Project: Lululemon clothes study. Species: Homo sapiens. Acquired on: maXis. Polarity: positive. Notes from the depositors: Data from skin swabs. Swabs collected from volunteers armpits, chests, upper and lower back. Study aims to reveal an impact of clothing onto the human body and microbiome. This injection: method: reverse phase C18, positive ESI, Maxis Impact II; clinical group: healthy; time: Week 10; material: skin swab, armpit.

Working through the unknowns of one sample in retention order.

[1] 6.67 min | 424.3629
# above 30% of base peak
407.3372 [C22H47O6+ loss of NH3]
# 10-30%
424.3652 408.3396 89.0615 239.1516 [C10H23O6+ loss of C12H27N] 133.0875 213.2247
# below 10%
324.3181 195.1160 409.3375
Interpretation: [M+NH4]+ of C22H46O6; probably Laureth-5, CCCCCCCCCCCCOCCOCCOCCOCCOCCO or a near isomer. Estimated probability 0.79.
Chance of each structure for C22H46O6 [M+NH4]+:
  Laureth-5, CCCCCCCCCCCCOCCOCCOCCOCCOCCO (79%)
  none of these (21%)

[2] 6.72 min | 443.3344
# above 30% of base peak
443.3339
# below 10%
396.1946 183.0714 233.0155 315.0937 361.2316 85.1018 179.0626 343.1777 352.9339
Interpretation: Tentative composition C23H48NaO6+. Another ion of the same compound would help confirm this.

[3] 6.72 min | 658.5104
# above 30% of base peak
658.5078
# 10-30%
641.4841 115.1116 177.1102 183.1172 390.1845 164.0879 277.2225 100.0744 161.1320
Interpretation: The ion is C33H72NO11+. A better scan would help confirm this.

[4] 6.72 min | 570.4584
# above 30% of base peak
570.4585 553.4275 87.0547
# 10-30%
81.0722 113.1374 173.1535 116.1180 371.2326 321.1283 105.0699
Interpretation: The ion is C29H64NO9+. A better scan would help confirm this. Much of the strong signal is not assigned to this ion.

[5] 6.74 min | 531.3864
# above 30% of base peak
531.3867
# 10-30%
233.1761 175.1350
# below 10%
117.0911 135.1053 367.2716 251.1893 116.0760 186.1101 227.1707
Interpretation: Tentative composition C27H56NaO8+. Another ion of the same compound would help confirm this.

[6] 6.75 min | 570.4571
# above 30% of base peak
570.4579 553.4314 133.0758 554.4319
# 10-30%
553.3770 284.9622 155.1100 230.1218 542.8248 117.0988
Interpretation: The ion is C29H64NO9+. A better scan would help confirm this. Much of the strong signal is not assigned to this ion.

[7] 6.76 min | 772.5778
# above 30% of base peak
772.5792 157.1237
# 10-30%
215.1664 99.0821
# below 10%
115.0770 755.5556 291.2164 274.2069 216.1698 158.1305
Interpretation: Neutral losses: NH3 to 755.5556. Fragments with one fitting formula: 115.0770 C6H11O2+, 99.0821 C6H11O+. Formula: undetermined. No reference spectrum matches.

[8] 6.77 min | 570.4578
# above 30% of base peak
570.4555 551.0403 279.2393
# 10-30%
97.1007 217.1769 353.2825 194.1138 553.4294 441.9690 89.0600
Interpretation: The ion is C29H64NO9+. A better scan would help confirm this. Much of the strong signal is not assigned to this ion.
